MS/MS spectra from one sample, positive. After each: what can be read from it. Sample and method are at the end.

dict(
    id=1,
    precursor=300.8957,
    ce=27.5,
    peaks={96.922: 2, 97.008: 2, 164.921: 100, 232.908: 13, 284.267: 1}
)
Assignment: Reads as inorganic or metal-containing ion. The spectrum may be mixed. RT 5.1 min.

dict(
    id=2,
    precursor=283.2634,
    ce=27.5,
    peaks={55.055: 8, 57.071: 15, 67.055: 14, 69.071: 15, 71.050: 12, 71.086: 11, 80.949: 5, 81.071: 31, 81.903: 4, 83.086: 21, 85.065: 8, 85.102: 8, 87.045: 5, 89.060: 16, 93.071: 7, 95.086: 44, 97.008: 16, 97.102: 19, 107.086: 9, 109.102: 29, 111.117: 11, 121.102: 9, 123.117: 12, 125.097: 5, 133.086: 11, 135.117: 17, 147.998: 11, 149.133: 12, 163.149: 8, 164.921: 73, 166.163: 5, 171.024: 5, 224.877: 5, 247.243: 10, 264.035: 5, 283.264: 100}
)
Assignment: C18H35O2+; most likely C18H34O2 as [M+H]+. No structure assigned. RT 5.1 min.
Peak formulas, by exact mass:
  283.264 = C18H35O2+ (precursor)
  247.243 = C18H31+
  149.133 = C11H17+
  135.117 = C10H15+
  125.097 = C8H13O+
  123.117 = C9H15+
  121.102 = C9H13+
  111.117 = C8H15+
  109.102 = C8H13+
  107.086 = C8H11+
  97.102 = C7H13+
  95.086 = C7H11+
  93.071 = C7H9+
  87.045 = C4H7O2+
  85.102 = C6H13+
  85.065 = C5H9O+
  83.086 = C6H11+
  81.071 = C6H9+
  71.086 = C5H11+
  71.050 = C4H7O+
  69.071 = C5H9+
  67.055 = C5H7+
  57.071 = C4H9+
  55.055 = C4H7+

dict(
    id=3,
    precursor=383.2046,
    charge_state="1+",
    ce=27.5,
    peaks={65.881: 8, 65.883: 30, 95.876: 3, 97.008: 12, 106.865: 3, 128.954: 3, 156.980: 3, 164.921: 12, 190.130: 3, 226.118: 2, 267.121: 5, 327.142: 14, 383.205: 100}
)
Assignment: Best ion formula, uncertain: C18H32NaO7+. RT 5.2 min.

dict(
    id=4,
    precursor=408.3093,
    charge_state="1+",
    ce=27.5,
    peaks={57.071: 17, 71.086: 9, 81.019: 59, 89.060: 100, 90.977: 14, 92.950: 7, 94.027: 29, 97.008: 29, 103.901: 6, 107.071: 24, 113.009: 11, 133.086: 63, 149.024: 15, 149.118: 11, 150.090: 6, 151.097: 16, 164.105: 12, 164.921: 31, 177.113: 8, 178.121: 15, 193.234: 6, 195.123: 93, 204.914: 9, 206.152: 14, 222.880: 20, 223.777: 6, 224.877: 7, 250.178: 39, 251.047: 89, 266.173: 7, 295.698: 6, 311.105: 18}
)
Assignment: Fragments with one fitting formula: 151.097 C6H15O4+, 149.118 C7H17O3+, 133.086 C6H13O3+, 107.071 C4H11O3+, 89.060 C4H9O2+. Often a marker: 133.086 (polyethylene glycol unit), 89.060 (polyethylene glycol unit); isomers are possible. The spectrum may be mixed. RT 5.2 min.

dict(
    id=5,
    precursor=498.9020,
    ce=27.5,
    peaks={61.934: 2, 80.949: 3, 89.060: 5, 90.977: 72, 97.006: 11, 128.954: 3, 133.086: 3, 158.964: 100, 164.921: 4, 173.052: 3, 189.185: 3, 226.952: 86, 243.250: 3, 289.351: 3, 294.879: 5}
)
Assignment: Reads as salt cluster ion (C7H3O10F6Na6+). RT 5.2 min.

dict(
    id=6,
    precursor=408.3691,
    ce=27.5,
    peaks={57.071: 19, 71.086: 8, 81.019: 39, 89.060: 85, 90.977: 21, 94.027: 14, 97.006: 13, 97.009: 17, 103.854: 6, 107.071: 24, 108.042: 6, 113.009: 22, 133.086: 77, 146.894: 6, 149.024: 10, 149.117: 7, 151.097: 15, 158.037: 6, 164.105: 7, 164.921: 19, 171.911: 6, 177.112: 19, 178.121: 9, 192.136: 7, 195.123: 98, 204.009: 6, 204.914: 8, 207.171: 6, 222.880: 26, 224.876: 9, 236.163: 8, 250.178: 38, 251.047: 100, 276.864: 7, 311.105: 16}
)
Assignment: Best ion formula, uncertain: C22H50NO5+. The spectrum may be mixed. RT 5.2 min.
Possible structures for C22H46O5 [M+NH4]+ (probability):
  2-[2-[2-(2-tetradecoxyethoxy)ethoxy]ethoxy]ethanol, CCCCCCCCCCCCCCOCCOCCOCCOCCO (0.39)
  CCCCCCCCCCCCC(C)OCCOCCOCCOCCO (in silico) (0.03)
  something else (0.58)
Peak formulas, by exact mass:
  195.123 = C8H19O5+
  151.097 = C6H15O4+
  149.117 = C7H17O3+
  107.071 = C4H11O3+
  81.019 = CH5O4+
  71.086 = C5H11+
  57.071 = C4H9+

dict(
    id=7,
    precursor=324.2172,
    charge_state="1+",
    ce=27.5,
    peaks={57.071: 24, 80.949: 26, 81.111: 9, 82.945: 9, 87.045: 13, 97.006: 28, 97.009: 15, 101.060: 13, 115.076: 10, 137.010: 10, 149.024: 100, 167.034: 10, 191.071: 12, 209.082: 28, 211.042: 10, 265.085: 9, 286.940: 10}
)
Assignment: C18H30NO4+; most likely C18H26O4 as [M+NH4]+. No structure assigned. Class: Benzene and substituted derivatives. RT 5.2 min.
Possible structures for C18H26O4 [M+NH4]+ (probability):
  2-O-heptyl 1-O-propyl benzene-1,2-dicarboxylate, CCCCCCCOC(=O)c1ccccc1C(=O)OCCC (0.16)
  CCCOC(=O)c1ccccc1C(=O)OC(C(C)C)C(C)C (0.06)
  4-O-heptyl 1-O-propyl benzene-1,4-dicarboxylate, CCCCCCCOC(=O)c1ccc(C(=O)OCCC)cc1 (0.05)
  3-O-heptyl 1-O-propyl benzene-1,3-dicarboxylate, CCCCCCCOC(=O)c1cccc(C(=O)OCCC)c1 (0.03)
  something else (0.70)
Peak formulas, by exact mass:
  209.082 = C11H13O4+
  167.034 = C8H7O4+
  149.024 = C8H5O3+
  115.076 = C6H11O2+
  101.060 = C5H9O2+
  87.045 = C4H7O2+
  57.071 = C4H9+

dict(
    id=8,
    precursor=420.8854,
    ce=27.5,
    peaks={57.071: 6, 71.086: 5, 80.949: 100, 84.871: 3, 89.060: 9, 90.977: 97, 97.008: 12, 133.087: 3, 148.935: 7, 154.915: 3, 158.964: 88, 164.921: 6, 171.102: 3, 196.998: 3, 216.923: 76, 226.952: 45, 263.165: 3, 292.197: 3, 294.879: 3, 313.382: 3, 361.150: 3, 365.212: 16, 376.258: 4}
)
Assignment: Reads as inorganic or metal-containing ion. RT 5.2 min.

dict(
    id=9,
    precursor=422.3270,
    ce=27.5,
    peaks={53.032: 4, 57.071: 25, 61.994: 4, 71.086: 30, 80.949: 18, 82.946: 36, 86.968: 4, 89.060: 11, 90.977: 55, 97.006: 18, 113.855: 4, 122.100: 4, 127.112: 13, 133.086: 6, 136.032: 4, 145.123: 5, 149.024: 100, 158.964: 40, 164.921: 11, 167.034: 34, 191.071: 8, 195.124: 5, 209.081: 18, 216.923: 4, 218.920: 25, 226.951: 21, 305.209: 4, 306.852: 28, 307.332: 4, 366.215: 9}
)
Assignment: C25H44NO4+; most likely C25H40O4 as [M+NH4]+. No structure assigned. RT 5.2 min.

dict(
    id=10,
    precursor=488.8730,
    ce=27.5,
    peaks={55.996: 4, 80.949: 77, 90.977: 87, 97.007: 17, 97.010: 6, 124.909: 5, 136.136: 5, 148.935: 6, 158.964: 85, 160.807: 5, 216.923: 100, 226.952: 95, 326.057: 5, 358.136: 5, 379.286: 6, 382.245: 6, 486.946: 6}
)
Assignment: Reads as inorganic or metal-containing ion. RT 5.2 min.

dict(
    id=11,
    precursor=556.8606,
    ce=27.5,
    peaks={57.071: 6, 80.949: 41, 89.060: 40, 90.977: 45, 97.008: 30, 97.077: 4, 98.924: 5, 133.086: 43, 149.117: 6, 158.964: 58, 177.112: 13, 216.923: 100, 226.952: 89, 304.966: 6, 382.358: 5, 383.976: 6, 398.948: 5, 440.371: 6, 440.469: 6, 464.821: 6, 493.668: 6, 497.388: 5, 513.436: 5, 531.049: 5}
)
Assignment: Reads as inorganic or metal-containing ion. RT 5.2 min.

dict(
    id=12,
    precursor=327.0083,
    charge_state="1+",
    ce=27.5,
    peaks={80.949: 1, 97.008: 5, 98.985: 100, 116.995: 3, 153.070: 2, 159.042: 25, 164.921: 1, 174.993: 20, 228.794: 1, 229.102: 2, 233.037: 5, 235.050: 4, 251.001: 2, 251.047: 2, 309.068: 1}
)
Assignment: Best ion formula, uncertain: C9H19Cl3O4P+. RT 5.3 min.

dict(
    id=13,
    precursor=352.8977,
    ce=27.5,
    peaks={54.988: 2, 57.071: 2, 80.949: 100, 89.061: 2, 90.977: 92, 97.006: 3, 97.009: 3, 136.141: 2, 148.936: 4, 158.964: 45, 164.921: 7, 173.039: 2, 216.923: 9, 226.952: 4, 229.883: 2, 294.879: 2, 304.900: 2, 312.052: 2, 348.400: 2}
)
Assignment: Reads as inorganic or metal-containing ion. RT 5.3 min.

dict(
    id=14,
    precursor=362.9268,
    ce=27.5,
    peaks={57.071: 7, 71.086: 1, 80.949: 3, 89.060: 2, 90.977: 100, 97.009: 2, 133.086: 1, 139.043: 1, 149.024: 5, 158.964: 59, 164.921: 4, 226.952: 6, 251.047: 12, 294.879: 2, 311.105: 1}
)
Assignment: Reads as salt cluster ion (C5H5O10Na6+). RT 5.3 min.

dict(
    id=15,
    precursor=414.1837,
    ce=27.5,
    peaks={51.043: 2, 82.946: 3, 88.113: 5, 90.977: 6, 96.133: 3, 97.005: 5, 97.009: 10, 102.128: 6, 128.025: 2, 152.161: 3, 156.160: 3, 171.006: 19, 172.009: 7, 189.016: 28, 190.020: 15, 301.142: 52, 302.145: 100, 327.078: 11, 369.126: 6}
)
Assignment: Fragments with one fitting formula: 102.128 C6H16N+, 88.113 C5H14N+. The spectrum may be mixed. RT 5.3 min.

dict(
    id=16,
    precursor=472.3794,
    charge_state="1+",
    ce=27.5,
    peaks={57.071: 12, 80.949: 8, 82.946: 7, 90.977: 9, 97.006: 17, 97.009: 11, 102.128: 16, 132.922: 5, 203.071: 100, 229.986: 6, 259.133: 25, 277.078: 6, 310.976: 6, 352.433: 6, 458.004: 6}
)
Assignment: Best ion formula, uncertain: C30H50NO3+. This scan alone may not settle the call. RT 5.3 min.
Peak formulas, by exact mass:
  259.133 = C16H19O3+
  203.071 = C12H11O3+
  102.128 = C6H16N+
  57.071 = C4H9+

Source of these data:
Instrument: Thermo Q Exactive Orbitrap
Study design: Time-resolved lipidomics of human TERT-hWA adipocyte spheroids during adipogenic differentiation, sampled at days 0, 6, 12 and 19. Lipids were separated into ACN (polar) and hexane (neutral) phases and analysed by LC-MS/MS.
Run type: blank
Method: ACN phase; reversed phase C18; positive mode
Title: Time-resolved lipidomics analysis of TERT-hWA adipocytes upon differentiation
